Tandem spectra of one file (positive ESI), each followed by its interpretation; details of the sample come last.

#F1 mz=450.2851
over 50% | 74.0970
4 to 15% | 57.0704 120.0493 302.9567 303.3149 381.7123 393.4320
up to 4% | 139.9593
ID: Fragments with one fitting formula: 74.0970 C4H12N+, 57.0704 C4H9+. Tentative formulas, best first: C25H40NO6+ (50% of fragment height). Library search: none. Eluted at 7.8 min.

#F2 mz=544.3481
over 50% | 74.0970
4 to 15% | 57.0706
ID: Fragments with one fitting formula: 74.0970 C4H12N+. Tentative formulas, best first: C28H50NO9+ (49% of fragment height). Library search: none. Eluted at 7.7 min.

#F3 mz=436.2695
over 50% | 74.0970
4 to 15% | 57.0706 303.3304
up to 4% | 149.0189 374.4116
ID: Best ion formula, uncertain: C24H38NO6+. This scan alone may not settle the call. Eluted at 7.5 min.
Fragment ions: 57.0706 C4H9+; 74.0970 C4H12N+

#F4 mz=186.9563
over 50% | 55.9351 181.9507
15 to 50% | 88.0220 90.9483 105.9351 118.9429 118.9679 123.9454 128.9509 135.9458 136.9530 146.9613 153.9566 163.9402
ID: Reads as inorganic or metal-containing ion. Eluted at 7.4 min.

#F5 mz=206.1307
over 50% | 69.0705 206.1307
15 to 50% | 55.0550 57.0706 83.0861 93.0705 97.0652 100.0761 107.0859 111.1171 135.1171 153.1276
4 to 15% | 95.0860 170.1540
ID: Losses from the precursor: HCl to 170.1540. Fragments with one fitting formula: 170.1540 C10H20NO+, 153.1276 C10H17O+, 135.1171 C10H15+, 111.1171 C8H15+, 107.0859 C8H11+, 100.0761 C5H10NO+, 97.0652 C6H9O+, 95.0860 C7H11+, 93.0705 C7H9+, 83.0861 C6H11+. No formula scored well. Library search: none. Eluted at 7.9 min.

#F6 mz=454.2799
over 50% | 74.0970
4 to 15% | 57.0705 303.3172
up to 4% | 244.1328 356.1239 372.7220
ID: Best ion formula, uncertain: C24H40NO7+. Another ion of the same compound would help confirm this. Eluted at 7.8 min.
Fragment ions: 57.0705 C4H9+; 74.0970 C4H12N+

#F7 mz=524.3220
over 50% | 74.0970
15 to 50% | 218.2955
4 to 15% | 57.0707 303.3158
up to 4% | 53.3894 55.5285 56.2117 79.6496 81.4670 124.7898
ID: Best ion formula, uncertain: C28H46NO8+. Another ion of the same compound would help confirm this. Eluted at 7.8 min.
Fragment ions: 57.0707 C4H9+; 74.0970 C4H12N+

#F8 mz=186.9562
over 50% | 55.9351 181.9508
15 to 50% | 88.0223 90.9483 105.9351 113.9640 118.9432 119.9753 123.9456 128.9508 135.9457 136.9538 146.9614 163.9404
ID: Reads as inorganic or metal-containing ion. Eluted at 8.0 min.

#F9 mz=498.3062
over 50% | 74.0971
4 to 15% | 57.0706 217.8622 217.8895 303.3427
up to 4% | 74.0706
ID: Best ion formula, uncertain: C26H44NO8+. Another ion of the same compound would help confirm this. Eluted at 7.9 min.
Fragment ions: 57.0706 C4H9+; 74.0971 C4H12N+

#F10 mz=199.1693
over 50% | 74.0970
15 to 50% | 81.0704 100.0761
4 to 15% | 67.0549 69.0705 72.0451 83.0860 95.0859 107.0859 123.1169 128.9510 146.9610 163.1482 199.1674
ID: Ion C12H23O2+, likely [M+H]+ of C12H22O2; structure open. Some main peaks are unassigned, so the spectrum may be mixed. Eluted at 8.0 min.

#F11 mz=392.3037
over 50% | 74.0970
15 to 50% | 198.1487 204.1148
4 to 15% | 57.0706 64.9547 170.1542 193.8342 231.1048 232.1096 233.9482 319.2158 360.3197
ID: Fragments with one fitting formula: 170.1542 C10H20NO+, 74.0970 C4H12N+. No formula scored well. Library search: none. Eluted at 7.5 min.

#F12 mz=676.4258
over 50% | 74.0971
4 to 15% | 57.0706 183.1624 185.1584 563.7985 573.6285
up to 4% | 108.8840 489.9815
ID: Fragments with one fitting formula: 74.0971 C4H12N+. Tentative formulas, best first: C34H62NO12+ (50% of fragment height). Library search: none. Eluted at 7.9 min.

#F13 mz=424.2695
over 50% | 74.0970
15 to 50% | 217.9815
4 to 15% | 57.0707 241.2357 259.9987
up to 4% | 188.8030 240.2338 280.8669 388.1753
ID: Best ion formula, uncertain: C23H38NO6+. This scan alone may not settle the call. Eluted at 7.8 min.
Fragment ions: 57.0707 C4H9+; 74.0970 C4H12N+

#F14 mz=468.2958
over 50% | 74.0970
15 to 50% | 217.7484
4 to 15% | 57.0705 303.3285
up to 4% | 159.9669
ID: Fragments with one fitting formula: 74.0970 C4H12N+. Tentative formulas, best first: C25H42NO7+ (46% of fragment height). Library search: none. Eluted at 7.5 min.

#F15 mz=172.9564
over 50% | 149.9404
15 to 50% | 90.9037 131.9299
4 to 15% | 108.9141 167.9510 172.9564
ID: Reads as inorganic or metal-containing ion. Eluted at 7.8 min.

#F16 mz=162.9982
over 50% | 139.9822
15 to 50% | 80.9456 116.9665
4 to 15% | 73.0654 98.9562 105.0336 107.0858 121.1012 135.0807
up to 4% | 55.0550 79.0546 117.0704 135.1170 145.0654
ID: Reads as inorganic or metal-containing ion. This scan alone may not settle the call. Eluted at 7.9 min.

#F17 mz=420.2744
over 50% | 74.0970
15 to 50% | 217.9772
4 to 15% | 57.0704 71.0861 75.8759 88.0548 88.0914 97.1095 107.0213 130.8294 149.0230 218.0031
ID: Best ion formula, uncertain: C24H38NO5+. Another ion of the same compound would help confirm this. Eluted at 8.0 min.
Fragment ions: 57.0704 C4H9+; 71.0861 C5H11+; 74.0970 C4H12N+; 149.0230 C8H5O3+

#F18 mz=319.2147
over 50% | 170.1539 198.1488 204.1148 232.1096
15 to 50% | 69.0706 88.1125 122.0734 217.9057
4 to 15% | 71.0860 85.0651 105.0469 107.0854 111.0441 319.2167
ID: Fragments with one fitting formula: 170.1539 C10H20NO+, 111.0441 C6H7O2+, 88.1125 C5H14N+, 85.0651 C5H9O+, 71.0860 C5H11+. No formula scored well. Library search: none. Eluted at 7.5 min.

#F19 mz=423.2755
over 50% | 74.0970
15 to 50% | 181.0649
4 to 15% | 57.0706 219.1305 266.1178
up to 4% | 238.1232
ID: Tentative formulas, best first: C25H35N4O2+ (78% of fragment height). If right, neutral C25H34N4O2, [M+H]+. Assuming C25H35N4O2+: fragments: 266.1178 C17H16NO2+, 181.0649 C13H9O+, 74.0970 C4H12N+, 57.0706 C4H9+. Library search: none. Eluted at 7.7 min.

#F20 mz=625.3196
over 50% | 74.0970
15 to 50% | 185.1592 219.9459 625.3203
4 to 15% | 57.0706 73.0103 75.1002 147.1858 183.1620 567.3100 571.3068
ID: Composition C30H50NaO12+; not identified further. Another ion of the same compound would help confirm this. Some main peaks are unassigned, so the spectrum may be mixed. Eluted at 7.9 min.

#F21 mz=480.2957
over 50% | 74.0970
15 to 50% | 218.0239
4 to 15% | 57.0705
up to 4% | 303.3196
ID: Best ion formula, uncertain: C26H42NO7+. Another ion of the same compound would help confirm this. Eluted at 7.5 min.
Fragment ions: 57.0705 C4H9+; 74.0970 C4H12N+

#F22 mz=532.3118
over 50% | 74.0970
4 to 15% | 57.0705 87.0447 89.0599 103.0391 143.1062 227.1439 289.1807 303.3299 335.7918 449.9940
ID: Best ion formula, uncertain: C26H46NO10+. Eluted at 7.8 min.
Fragment ions: 57.0705 C4H9+; 87.0447 C4H7O2+; 89.0599 C4H9O2+; 103.0391 C4H7O3+; 143.1062 C8H15O2+; 227.1439 C16H19O+; 289.1807 C18H25O3+

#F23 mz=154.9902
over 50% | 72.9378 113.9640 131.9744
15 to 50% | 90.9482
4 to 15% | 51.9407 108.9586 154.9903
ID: Reads as inorganic or metal-containing ion. Eluted at 8.0 min.

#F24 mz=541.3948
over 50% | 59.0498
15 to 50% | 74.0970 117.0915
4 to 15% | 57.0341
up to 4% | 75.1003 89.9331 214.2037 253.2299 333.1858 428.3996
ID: Likely PPG (9), CC(O)COC(C)COC(C)COC(C)COC(C)COC(C)COC(C)COC(C)COC(C)CO (C27H56O10, [M+H]+). Class: Organooxygen compounds. Eluted at 7.6 min.
Fragment ions: 57.0341 C3H5O+; 59.0498 C3H7O+; 117.0915 C6H13O2+
Candidates for C27H56O10 [M+H]+, with the chance of each: PPG (9), CC(O)COC(C)COC(C)COC(C)COC(C)COC(C)COC(C)COC(C)COC(C)CO (0.72); other (0.28)

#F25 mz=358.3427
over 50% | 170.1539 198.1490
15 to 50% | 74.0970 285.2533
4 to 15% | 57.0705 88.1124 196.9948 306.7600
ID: Fragments with one fitting formula: 170.1539 C10H20NO+, 88.1124 C5H14N+, 74.0970 C4H12N+. Tentative formulas, best first: C20H44N3O2+ (43% of fragment height). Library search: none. Eluted at 7.5 min.

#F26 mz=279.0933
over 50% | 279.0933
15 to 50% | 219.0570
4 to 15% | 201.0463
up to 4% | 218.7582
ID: Triphenylphosphine oxide, O=P(c1ccccc1)(c1ccccc1)c1ccccc1; C18H15OP, [M+H]+. No standard was run. Eluted at 7.8 min.

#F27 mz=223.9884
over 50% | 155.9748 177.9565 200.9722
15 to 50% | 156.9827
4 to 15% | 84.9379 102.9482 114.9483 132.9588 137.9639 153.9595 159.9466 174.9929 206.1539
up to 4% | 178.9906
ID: Reads as inorganic or metal-containing ion. Eluted at 7.5 min.

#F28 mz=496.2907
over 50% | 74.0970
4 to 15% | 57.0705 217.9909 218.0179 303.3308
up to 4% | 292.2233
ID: Fragments with one fitting formula: 74.0970 C4H12N+, 57.0705 C4H9+. No formula scored well. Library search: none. Eluted at 7.6 min.

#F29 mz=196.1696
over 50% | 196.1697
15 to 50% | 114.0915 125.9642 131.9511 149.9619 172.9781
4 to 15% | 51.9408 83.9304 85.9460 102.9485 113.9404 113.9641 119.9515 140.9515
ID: Ion C12H22NO+, likely [M+H]+ of C12H21NO; structure open. Some main peaks are unassigned, so the spectrum may be mixed. Eluted at 7.6 min.

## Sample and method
Source given for the study: environmental samples
Acquired on: Q Exactive
Setting: shipboard incubation experiment
Method: LC-MS/MS positive mode, Q Exactive
Material: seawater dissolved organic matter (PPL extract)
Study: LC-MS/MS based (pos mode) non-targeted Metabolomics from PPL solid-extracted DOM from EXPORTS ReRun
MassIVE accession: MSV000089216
